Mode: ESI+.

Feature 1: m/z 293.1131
dominant [above 50% of base peak]	136.0761 [C8H10NO+], 158.0598 [C10H8NO+]
major [20-50%]	123.0429 [C7H7O2+]
minor [5-20%]	86.0947 [C5H12N+], 91.0572, 119.0487 [C8H7O+], 120.0788 [C8H10N+], 130.0654 [C9H8N+], 130.0840, 132.0444 [C8H6NO+], 137.0805, 147.0559 [C8H7N2O+], 160.0757 [C10H10NO+], 165.0625, 182.0830, 201.1018 [C12H13N2O+ (C2H4O4 lost)], 202.0939, 230.1426
Annotation?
Ion formula probably C14H17N2O5+. Likely class: Carboxylic acids and derivatives. Confidence 0.60. Observed at 1.5 min.

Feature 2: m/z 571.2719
dominant [above 50% of base peak]	187.1079 [C8H15N2O3+], 268.0942 [C16H14NO3+]
major [20-50%]	185.0569 [C8H5N6+], 188.1099, 215.1381 [C10H19N2O3+], 227.1017, 286.1022 [C11H16N3O6+]
minor [5-20%]	199.1201, 212.1023 [C9H14N3O3+], 217.1349, 235.0927, 244.1316 [C15H18NO2+], 258.1089, 340.1782 [C11H26N5O7+], 367.1638 [C21H23N2O4+], 372.1598 [C12H26N3O10+], 428.2082, 459.1889 [C22H27N4O7+]
What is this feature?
C24H39N6O10+; most likely C24H38N6O10 as [M+H]+. No structure assigned. This scan alone may not settle the call. Confidence 0.77. Observed at 1.5 min.

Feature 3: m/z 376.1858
dominant [above 50% of base peak]	136.0759 [C8H10NO+], 233.1275 [C13H17N2O2+]
major [20-50%]	116.0696 [C5H10NO2+], 279.1349
minor [5-20%]	137.0770, 229.1178 [C10H17N2O4+], 234.1294
trace [below 5%]	86.0986, 91.0558, 121.0716, 129.1096, 147.0443, 167.0828, 183.1143, 195.0728, 210.1339, 262.1077, 359.1567
What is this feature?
[M+H]+ of C19H25N3O5; a weak lead is Pro-Tyr-Pro, O=C(NC(Cc1ccc(O)cc1)C(=O)N1CCCC1C(=O)O)C1CCCN1 or something close to it. Confidence 0.61. Observed at 1.5 min.
Possible structures for C19H25N3O5 [M+H]+ (probability): Pro-Tyr-Pro, O=C(NC(Cc1ccc(O)cc1)C(=O)N1CCCC1C(=O)O)C1CCCN1, p=0.61; Tyr-Pro-Pro, NC(Cc1ccc(O)cc1)C(=O)N1CCCC1C(=O)N1CCCC1C(=O)O, p=0.08; other, p=0.31

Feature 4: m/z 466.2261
dominant [above 50% of base peak]	466.2271 [C19H33N5NaO7+ (precursor)]
major [20-50%]	338.1682, 421.2056 [C18H30N4NaO6+ (CH3NO lost)]
minor [5-20%]	86.0980, 129.1021 [C6H13N2O+], 130.0516, 169.0514, 169.1358, 173.1306, 201.1239, 241.1178, 261.1270, 266.1243, 339.1156, 339.1685, 422.2195, 436.2239, 449.2039
Which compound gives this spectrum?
C19H33N5NaO7+; most likely C19H33N5O7 as [M+Na]+. No structure assigned. This scan alone may not settle the call. Confidence 0.90. Observed at 1.5 min.

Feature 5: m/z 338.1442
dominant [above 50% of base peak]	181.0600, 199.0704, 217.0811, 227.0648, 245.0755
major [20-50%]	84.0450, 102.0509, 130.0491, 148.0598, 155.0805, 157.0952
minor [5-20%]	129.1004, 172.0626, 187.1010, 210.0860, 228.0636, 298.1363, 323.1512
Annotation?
By mass alone: 130.0491 C5H8NO3+, 84.0450 C4H6NO+. Possible markers: 84.0450 (glutamate or glutamine fragment). No confident formula. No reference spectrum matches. Observed at 1.6 min.

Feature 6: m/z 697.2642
dominant [above 50% of base peak]	697.2644 [C27H42N6NaO14+ (precursor)]
major [20-50%]	568.2118
minor [5-20%]	354.1274, 453.1919, 454.1930, 466.2240, 622.0371, 679.2697
trace [below 5%]	130.0460 [C3H9NNaO3+], 167.1049, 244.1345, 551.1989, 559.6810, 569.2108, 582.2793, 665.2440, 680.2351 [C27H39N5NaO14+ (NH3 lost)], 694.3405
Which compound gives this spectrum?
C27H42N6NaO14+; most likely C27H42N6O14 as [M+Na]+. No structure assigned. Likely class: Polypeptides. Another ion of the same compound would help confirm this. Confidence 0.90. Observed at 1.6 min.

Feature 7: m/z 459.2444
dominant [above 50% of base peak]	217.1170 [C9H17N2O4+]
major [20-50%]	215.1393 [C10H19N2O3+], 245.1119 [C10H17N2O5+]
minor [5-20%]	129.1009 [C6H13N2O+], 187.1418 [C9H19N2O2+], 197.1285 [C10H17N2O2+], 218.1242, 243.1352, 261.1177 [C9H17N4O5+], 262.1208, 288.1212
trace [below 5%]	101.0763, 136.0768, 199.1074 [C9H15N2O3+], 210.1602, 216.1389 [C14H18NO+], 231.0935 [C4H15N4O7+], 341.2503 [C17H33N4O3+]
What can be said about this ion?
C20H35N4O8+; most likely C20H34N4O8 as [M+H]+. No structure assigned. Likely class: Polypeptides. This scan alone may not settle the call. Confidence 0.92. Observed at 1.7 min.
Possible structures for C20H34N4O8 [M+H]+ (probability): CCC(C)C(NC(=O)C(N)CCC(=O)O)C(=O)N1CCCC1C(=O)NC(C(=O)O)C(C)O (in silico), p=0.08; CC(C)CC(NC(=O)C(N)CCC(=O)O)C(=O)N1CCCC1C(=O)NC(C(=O)O)C(C)O (in silico), p=0.05; other, p=0.87

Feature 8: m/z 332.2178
dominant [above 50% of base peak]	187.1447 [C9H19N2O2+]
major [20-50%]	142.1248
minor [5-20%]	86.0965 [C5H12N+], 102.0518, 109.1034, 112.0900, 126.0920 [C7H12NO+], 129.1015 [C6H13N2O+], 134.0784, 149.0600 [C9H9O2+], 177.0383, 187.1087, 188.1460, 215.1373 [C10H19N2O3+], 218.0361, 221.1269 [C12H17N2O2+], 289.1024, 321.1889
Annotation?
Ion formula probably C15H30N3O5+. Confidence 0.60. Observed at 1.7 min.

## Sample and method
Sample origin: Staphylococcus aureus
Mass spectrometer: impact
Study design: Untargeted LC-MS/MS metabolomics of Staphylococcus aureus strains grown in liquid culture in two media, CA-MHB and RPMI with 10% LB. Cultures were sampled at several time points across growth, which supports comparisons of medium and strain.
Method: positive polarity, MS2
Time: 1.5 h
Medium: RPMI + 10% LB
Strain: TCH1516
Data set: U01 Untargeted tandem-MS-based metabolomics of multiple Staphylococcus aureus strains
